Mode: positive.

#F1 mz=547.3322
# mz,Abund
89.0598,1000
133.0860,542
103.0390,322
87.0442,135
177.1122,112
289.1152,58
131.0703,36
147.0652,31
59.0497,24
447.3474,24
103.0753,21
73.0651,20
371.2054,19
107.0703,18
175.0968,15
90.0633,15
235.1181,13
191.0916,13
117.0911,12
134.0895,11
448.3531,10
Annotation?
[M+H]+ of C24H50O13, probably dodecaethylene glycol, OCCOCCOCCOCCOCCOCCOCCOCCOCCOCCOCCOCCO. Likely class: Organooxygen compounds. RT 3.0 min.
Peaks: 87.0442: C4H7O2+; 89.0598: C4H9O2+ from *CCOCCO; 103.0390: C4H7O3+; 133.0860: C6H13O3+ from *CCOCCOCCO; 177.1122: C8H17O4+ from *CCOCCOCCOCCO
Possible structures for C24H50O13 [M+H]+ (probability): dodecaethylene glycol, OCCOCCOCCOCCOCCOCCOCCOCCOCCOCCOCCOCCO: 0.82; none of these: 0.18

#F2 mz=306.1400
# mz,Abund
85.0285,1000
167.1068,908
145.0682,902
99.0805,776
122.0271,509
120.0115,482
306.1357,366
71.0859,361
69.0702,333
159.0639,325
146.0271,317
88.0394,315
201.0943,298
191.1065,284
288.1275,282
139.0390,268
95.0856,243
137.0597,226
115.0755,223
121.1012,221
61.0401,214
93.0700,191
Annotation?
Fragments with one fitting formula: 99.0805 C6H11O+, 95.0856 C7H11+, 93.0700 C7H9+, 88.0394 C3H6NO2+, 85.0285 C4H5O2+, 71.0859 C5H11+, 69.0702 C5H9+. RT 2.8 min.

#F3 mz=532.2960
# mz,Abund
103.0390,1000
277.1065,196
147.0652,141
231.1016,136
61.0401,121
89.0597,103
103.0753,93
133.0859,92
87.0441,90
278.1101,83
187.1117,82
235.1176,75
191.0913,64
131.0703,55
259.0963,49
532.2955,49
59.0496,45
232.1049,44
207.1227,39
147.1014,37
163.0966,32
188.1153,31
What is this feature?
Tentative composition C22H46NO13+. RT 2.8 min.
Peaks: 59.0496: C3H7O+; 87.0441: C4H7O2+; 89.0597: C4H9O2+; 103.0390: C4H7O3+; 103.0753: C5H11O2+; 131.0703: C6H11O3+; 133.0859: C6H13O3+; 147.0652: C6H11O4+; 187.1117: C13H15O+; 191.0913: C8H15O5+; 231.1016: C14H15O3+; 235.1176: C10H19O6+; 259.0963: C15H15O4+; 277.1065: C15H17O5+; 532.2955: precursor
Possible structures for C22H42O13 [M+NH4]+ (probability): COC(=O)COCCOCCOCCOCCOCCOCCOCCOCCOCC(=O)OC: 0.15; CCOC(=O)COCCOCCOCCOCCOCCOCCOCCOCCOCC(=O)O (in silico): 0.06; none of these: 0.79

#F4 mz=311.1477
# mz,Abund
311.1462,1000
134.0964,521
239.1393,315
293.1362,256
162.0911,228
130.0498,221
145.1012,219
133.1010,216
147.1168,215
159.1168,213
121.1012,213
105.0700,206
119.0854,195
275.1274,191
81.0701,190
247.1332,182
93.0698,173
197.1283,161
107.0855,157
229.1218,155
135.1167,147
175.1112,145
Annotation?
Precursor loses 2 H2O to 275.1274, C6H8O6 to 135.1167. Fragments with one fitting formula: 159.1168 C12H15+, 147.1168 C11H15+, 145.1012 C11H13+, 135.1167 C10H15+, 134.0964 C9H12N+, 133.1010 C10H13+, 130.0498 C5H8NO3+, 121.1012 C9H13+, 119.0854 C9H11+, 107.0855 C8H11+, 105.0700 C8H9+, 93.0698 C7H9+, 81.0701 C6H9+. RT 2.9 min.

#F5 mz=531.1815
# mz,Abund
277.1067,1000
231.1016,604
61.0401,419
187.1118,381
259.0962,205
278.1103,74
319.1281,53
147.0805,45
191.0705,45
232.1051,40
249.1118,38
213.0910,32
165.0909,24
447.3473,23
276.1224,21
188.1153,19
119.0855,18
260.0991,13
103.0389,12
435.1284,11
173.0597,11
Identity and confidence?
Ranked ion formulas (unconfirmed): C22H31N2O13+ 0.37. RT 2.8 min.

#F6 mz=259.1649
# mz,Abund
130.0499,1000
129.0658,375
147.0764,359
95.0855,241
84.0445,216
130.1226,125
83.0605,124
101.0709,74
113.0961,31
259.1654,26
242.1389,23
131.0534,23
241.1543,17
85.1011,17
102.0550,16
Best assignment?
Tentatively 4-methylhexanoylglutamine, CCC(C)CCC(=O)NC(CCC(N)=O)C(=O)O or a related isomer (C12H22N2O4, [M+H]+). RT 2.9 min.
Peaks: 83.0605: C4H7N2+; 84.0445: C4H6NO+; 95.0855: C7H11+; 101.0709: C4H9N2O+; 129.0658: C5H9N2O2+; 130.0499: C5H8NO3+; 130.1226: C7H16NO+; 147.0764: C5H11N2O3+; 259.1654: precursor
Possible structures for C12H22N2O4 [M+H]+ (probability): Gln-C7:0, CCCCCCC(=O)NC(CCC(N)=O)C(=O)O: 0.30; 4-methylhexanoylglutamine, CCC(C)CCC(=O)NC(CCC(N)=O)C(=O)O: 0.14; CC(C)CCCC(=O)NC(CCC(N)=O)C(=O)O (in silico): 0.04; none of these: 0.52

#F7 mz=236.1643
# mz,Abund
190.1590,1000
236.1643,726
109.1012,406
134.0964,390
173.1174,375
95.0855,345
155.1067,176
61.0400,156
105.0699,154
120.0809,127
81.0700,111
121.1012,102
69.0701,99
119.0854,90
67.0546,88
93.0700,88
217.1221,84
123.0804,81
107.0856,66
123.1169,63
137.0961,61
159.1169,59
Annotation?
Tentatively 2-(pentylamino)-3-phenylpropanoic acid, CCCCCNC(Cc1ccccc1)C(=O)O or a related isomer (C14H21NO2, [M+H]+). Likely class: Carboxylic acids and derivatives. RT 2.9 min.
Peaks: 67.0546: C5H7+; 69.0701: C5H9+; 81.0700: C6H9+; 93.0700: C7H9+; 95.0855: C7H11+; 105.0699: C8H9+; 107.0856: C8H11+; 109.1012: C8H13+; 119.0854: C9H11+; 120.0809: C8H10N+; 121.1012: C9H13+; 123.0804: C8H11O+; 123.1169: C9H15+; 134.0964: C9H12N+; 137.0961: C9H13O+; 155.1067: C9H15O2+; 159.1169: C12H15+; 190.1590: C13H20N+; 236.1643: precursor
Possible structures for C14H21NO2 [M+H]+ (probability): 2-(pentylamino)-3-phenylpropanoic acid, CCCCCNC(Cc1ccccc1)C(=O)O: 0.35; 2-(3-methylbutylamino)-3-phenylpropanoic acid, CC(C)CCNC(Cc1ccccc1)C(=O)O: 0.17; none of these: 0.48

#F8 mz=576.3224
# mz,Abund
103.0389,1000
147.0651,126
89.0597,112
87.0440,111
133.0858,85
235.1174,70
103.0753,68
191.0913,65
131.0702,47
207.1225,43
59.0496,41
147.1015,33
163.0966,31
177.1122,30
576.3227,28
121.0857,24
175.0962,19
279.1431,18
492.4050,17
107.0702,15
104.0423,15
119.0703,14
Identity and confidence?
Tentatively COC(=O)CCOCCOCCOCCOCCOCCOCCOCCOCCOCCOCC(=O)O or a related isomer (C24H46O14, [M+NH4]+). RT 2.9 min.
Peaks: 59.0496: C3H7O+; 87.0440: C4H7O2+; 89.0597: C4H9O2+; 103.0389: C4H7O3+; 103.0753: C5H11O2+; 131.0702: C6H11O3+; 133.0858: C6H13O3+; 147.0651: C6H11O4+; 191.0913: C8H15O5+; 207.1225: C9H19O5+; 235.1174: C10H19O6+; 576.3227: precursor
Possible structures for C24H46O14 [M+NH4]+ (probability): COC(=O)CCOCCOCCOCCOCCOCCOCCOCCOCCOCCOCC(=O)O: 0.27; O=CCOCCOCCOCCOCCOCCOCCOCCOCCOCCOCCOCC(=O)O: 0.14; CC(=O)OCCOCCOCCOCCOCCOCCOCCOCCOCCOCCOCC(=O)O: 0.14; COC(=O)COCCOCCOCCOCCOCCOCCOCCOCCOCCOCC(=O)OC: 0.04; none of these: 0.41

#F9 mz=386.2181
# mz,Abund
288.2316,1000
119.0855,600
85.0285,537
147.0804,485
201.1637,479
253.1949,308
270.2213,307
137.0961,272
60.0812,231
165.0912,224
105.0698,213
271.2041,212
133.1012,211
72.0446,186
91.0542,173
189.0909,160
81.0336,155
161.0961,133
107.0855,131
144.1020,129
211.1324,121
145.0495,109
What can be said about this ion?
Fragments with one fitting formula: 144.1020 C7H14NO2+, 137.0961 C9H13O+, 133.1012 C10H13+, 119.0855 C9H11+, 107.0855 C8H11+, 105.0698 C8H9+, 91.0542 C7H7+, 85.0285 C4H5O2+, 81.0336 C5H5O+, 72.0446 C3H6NO+, 60.0812 C3H10N+. RT 2.9 min.

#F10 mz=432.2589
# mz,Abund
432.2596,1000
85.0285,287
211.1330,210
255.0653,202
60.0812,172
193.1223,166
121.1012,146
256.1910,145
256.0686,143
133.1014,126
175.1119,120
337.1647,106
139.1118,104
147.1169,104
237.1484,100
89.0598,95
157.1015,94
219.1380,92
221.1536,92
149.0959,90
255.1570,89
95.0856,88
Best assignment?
Tentative composition C21H38NO8+. RT 3.0 min.
Peaks: 60.0812: C3H10N+; 85.0285: C4H5O2+; 89.0598: C4H9O2+; 95.0856: C7H11+; 121.1012: C9H13+; 133.1014: C10H13+; 139.1118: C9H15O+; 147.1169: C11H15+; 149.0959: C10H13O+; 157.1015: C12H13+; 175.1119: C12H15O+; 193.1223: C12H17O2+; 211.1330: C12H19O3+; 219.1380: C14H19O2+; 221.1536: C14H21O2+; 237.1484: C14H21O3+; 256.1910: C14H26NO3+; 337.1647: C18H25O6+; 432.2596: precursor

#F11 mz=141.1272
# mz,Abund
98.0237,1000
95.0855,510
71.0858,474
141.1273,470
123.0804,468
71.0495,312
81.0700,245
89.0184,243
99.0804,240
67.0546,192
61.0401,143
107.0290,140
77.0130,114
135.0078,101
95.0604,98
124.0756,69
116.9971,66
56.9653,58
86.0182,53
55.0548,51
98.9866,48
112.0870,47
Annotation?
The ion is C9H17O+. Possibly formed in the source. RT 2.9 min.

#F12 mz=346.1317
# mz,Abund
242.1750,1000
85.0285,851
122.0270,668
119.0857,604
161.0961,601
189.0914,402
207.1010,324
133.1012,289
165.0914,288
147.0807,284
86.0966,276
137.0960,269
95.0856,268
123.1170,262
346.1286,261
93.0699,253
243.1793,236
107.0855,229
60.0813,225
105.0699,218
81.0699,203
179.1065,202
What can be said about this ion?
Tentative composition C15H24NO6S+. RT 2.8 min.
Peaks: 60.0813: C3H10N+; 81.0699: C6H9+; 85.0285: C4H5O2+; 86.0966: C5H12N+; 93.0699: C7H9+; 95.0856: C7H11+; 105.0699: C8H9+; 107.0855: C8H11+; 119.0857: C9H11+; 122.0270: C3H8NO2S+; 123.1170: C9H15+; 133.1012: C10H13+; 137.0960: C9H13O+; 147.0807: C10H11O+; 161.0961: C11H13O+; 165.0914: C10H13O2+; 179.1065: C11H15O2+; 189.0914: C12H13O2+; 207.1010: C12H15O3+; 242.1750: C13H24NO3+; 346.1286: precursor

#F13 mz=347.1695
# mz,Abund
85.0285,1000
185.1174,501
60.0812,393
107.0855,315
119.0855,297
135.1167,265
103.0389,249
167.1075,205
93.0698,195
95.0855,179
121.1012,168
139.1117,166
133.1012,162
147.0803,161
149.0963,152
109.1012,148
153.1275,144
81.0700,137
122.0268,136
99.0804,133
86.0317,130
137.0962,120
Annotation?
Tentative composition C16H27O8+. RT 2.9 min.
Peaks: 81.0700: C6H9+; 85.0285: C4H5O2+; 93.0698: C7H9+; 95.0855: C7H11+; 99.0804: C6H11O+; 103.0389: C4H7O3+; 107.0855: C8H11+; 109.1012: C8H13+; 119.0855: C9H11+; 121.1012: C9H13+; 133.1012: C10H13+; 135.1167: C10H15+; 137.0962: C9H13O+; 139.1117: C9H15O+; 147.0803: C10H11O+; 149.0963: C10H13O+; 153.1275: C10H17O+; 167.1075: C10H15O2+; 185.1174: C10H17O3+
Possible structures for C16H26O8 [M+H]+ (probability): Jasminoside B, CC1(C)CC(=O)C=C(COC2OC(CO)C(O)C(O)C2O)C1CO: 0.15; CC1(C)CC(=O)C=C(COCC2OC(O)C(O)C(O)C2O)C1CO: 0.10; 8,10-Dihydroxyfenchone 10-O-b-glucoside, CC1(CO)C(=O)C2(COC3OC(CO)C(O)C(O)C3O)CCC1C2: 0.04; none of these: 0.71

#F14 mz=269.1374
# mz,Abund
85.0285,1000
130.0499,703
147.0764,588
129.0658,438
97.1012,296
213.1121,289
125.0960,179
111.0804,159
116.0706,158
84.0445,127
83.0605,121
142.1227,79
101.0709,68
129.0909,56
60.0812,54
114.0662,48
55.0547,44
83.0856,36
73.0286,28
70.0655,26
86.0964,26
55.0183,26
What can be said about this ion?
Tentative composition C14H21O5+. This spectrum alone may not be enough to confirm it. Much of the strong signal is not assigned to this ion. RT 2.9 min.

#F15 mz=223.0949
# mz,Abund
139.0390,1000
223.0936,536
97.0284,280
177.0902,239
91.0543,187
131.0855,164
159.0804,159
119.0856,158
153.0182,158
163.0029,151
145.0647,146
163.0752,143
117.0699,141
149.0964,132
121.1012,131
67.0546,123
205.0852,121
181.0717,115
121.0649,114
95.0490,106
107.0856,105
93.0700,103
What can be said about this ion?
Precursor loses H2O to 205.0852, CH2O2 to 177.0902, C2H4O2 to 163.0752. Fragments with one fitting formula: 149.0964 C10H13O+, 139.0390 C7H7O3+, 131.0855 C10H11+, 121.1012 C9H13+, 121.0649 C8H9O+, 119.0856 C9H11+, 117.0699 C9H9+, 107.0856 C8H11+, 97.0284 C5H5O2+, 95.0490 C6H7O+, 93.0700 C7H9+, 91.0543 C7H7+, 67.0546 C5H7+. RT 2.8 min.

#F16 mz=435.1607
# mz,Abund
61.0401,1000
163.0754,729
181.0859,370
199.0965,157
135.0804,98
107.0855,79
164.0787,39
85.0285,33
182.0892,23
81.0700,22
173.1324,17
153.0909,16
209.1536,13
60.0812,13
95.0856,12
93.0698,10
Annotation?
Ranked ion formulas (unconfirmed): C17H27N2O11+ 0.80. If right, neutral C17H26N2O11, [M+H]+. Assuming C17H27N2O11+: peaks explained: 199.0965 C10H15O4+, 181.0859 C10H13O3+, 163.0754 C10H11O2+, 135.0804 C9H11O+, 107.0855 C8H11+. RT 2.9 min.

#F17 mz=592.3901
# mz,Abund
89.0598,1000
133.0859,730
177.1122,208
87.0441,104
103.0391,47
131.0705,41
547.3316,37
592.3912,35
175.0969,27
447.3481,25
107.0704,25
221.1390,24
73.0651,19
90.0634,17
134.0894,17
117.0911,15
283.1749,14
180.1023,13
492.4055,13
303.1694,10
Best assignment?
Likely formula C26H54O13 ([M+NH4]+, ion C26H58NO13+). RT 3.0 min.
Peaks: 87.0441: C4H7O2+; 89.0598: C4H9O2+; 103.0391: C4H7O3+; 131.0705: C6H11O3+; 133.0859: C6H13O3+; 177.1122: C8H17O4+; 592.3912: precursor
Possible structures for C26H54O13 [M+NH4]+ (probability): CCOCCOCCOCCOCCOCCOCCOCCOCCOCCOCCOCCOCCO: 0.43; OCCOCCOCCOCCOCCOCCCCOCCOCCOCCOCCOCCOCCO: 0.05; none of these: 0.52

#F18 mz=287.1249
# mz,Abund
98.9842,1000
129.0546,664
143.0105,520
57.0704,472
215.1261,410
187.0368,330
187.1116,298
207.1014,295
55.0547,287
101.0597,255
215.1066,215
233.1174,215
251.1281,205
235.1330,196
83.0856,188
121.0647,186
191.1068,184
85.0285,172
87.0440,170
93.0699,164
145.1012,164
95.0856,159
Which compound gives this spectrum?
Tentative composition C15H20NaO4+. RT 2.8 min.
Peaks: 55.0547: C4H7+; 57.0704: C4H9+; 83.0856: C6H11+; 85.0285: C4H5O2+; 87.0440: C4H7O2+; 93.0699: C7H9+; 95.0856: C7H11+; 101.0597: C5H9O2+; 121.0647: C8H9O+; 129.0546: C6H9O3+; 143.0105: C7H4NaO2+; 145.1012: C11H13+; 187.0368: C9H8NaO3+; 187.1116: C13H15O+; 191.1068: C12H15O2+; 207.1014: C12H15O3+; 215.1066: C14H15O2+; 233.1174: C14H17O3+; 235.1330: C14H19O3+; 251.1281: C14H19O4+

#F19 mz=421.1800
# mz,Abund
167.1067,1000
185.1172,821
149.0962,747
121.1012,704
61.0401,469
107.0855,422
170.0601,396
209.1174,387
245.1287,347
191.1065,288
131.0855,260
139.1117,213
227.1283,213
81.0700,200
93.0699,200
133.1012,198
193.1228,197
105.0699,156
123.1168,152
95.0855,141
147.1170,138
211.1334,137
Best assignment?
Ranked ion formulas (unconfirmed): C17H29N2O10+ 0.37. Fragments with one fitting formula: 149.0962 C10H13O+, 147.1170 C11H15+, 139.1117 C9H15O+, 133.1012 C10H13+, 131.0855 C10H11+, 123.1168 C9H15+, 121.1012 C9H13+, 107.0855 C8H11+, 105.0699 C8H9+, 95.0855 C7H11+, 93.0699 C7H9+, 81.0700 C6H9+. RT 2.8 min.

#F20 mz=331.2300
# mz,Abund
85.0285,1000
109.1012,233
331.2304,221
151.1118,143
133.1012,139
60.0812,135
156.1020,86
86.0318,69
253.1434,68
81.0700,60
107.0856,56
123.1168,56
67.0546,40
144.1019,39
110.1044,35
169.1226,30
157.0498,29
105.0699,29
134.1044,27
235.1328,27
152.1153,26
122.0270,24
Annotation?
Likely the lipid CAR 10:1;O (C17H31NO5, [M+H]+). The selected precursor is its M+1 isotope peak. RT 2.8 min.

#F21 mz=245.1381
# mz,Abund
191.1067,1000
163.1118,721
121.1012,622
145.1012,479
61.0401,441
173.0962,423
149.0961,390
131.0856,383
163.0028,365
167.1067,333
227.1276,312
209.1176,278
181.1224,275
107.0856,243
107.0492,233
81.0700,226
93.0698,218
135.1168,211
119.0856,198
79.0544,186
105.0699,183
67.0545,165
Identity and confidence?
Precursor loses H2O to 227.1276, 2 H2O to 209.1176, 3 H2O to 191.1067, CH2O2 + H2O to 181.1224. Fragments with one fitting formula: 135.1168 C10H15+, 121.1012 C9H13+, 107.0856 C8H11+, 93.0698 C7H9+, 81.0700 C6H9+, 79.0544 C6H7+, 67.0545 C5H7+. RT 2.8 min.

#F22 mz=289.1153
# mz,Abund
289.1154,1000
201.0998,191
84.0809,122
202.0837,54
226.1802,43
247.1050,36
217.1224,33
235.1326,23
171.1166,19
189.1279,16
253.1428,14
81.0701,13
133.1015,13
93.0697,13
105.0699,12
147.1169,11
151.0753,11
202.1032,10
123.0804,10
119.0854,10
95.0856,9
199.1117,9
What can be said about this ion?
Likely formula C13H18N2O4 ([M+Na]+, ion C13H18N2NaO4+). Likely class: Carboxylic acids and derivatives. RT 3.0 min.
Peaks: 81.0701: C6H9+; 84.0809: C5H10N+; 93.0697: C7H9+; 95.0856: C7H11+; 105.0699: C8H9+; 119.0854: C9H11+; 123.0804: C8H11O+; 133.1015: C10H13+; 147.1169: C11H15+; 151.0753: C9H11O2+; 201.0998: C10H14N2NaO+; 202.0837: C10H13NNaO2+; 247.1050: C11H16N2NaO3+; 289.1154: precursor

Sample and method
Source: Homo sapiens
Instrument: Q Exactive
Preparation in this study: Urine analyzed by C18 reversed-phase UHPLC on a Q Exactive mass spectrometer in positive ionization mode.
Method: C18 RP-UHPLC positive mode, Q Exactive
Clinical group: healthy
Material: urine
Data set: SEED Grants - - Urine
Repository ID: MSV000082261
